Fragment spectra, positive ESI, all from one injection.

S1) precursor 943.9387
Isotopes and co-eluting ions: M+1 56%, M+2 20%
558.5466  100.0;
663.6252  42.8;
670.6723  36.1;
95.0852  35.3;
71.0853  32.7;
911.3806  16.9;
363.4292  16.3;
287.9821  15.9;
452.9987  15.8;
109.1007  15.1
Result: Small ions: 109.1007 C8H13+, 95.0852 C7H11+, 71.0853 C5H11+. tR 1765 s. Collision energy 30.

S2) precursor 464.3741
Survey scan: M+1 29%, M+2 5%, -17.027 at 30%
74.0962  100.0 = C4H12N+;
57.0699  3.2
Result: Tentative composition C28H50NO4+. Confidence 0.78. tR 1852 s. Collision energy 30.

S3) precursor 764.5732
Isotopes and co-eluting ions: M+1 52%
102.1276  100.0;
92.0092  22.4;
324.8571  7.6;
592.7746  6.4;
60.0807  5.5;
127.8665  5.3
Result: Small ions: 102.1276 C6H16N+, 60.0807 C3H10N+. tR 1900 s. Collision energy 30.

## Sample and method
Organism: Mus musculus
Instrument: Thermo Q Exactive Orbitrap
Treatment: iso-FA 16:0[D7] tracer
Time: 96 h
Material: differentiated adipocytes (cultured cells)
Strain: 3T3-L1
Cobalamin: 500 nM
Genotype: Bckdha knockout
Dose: 100 uM
Data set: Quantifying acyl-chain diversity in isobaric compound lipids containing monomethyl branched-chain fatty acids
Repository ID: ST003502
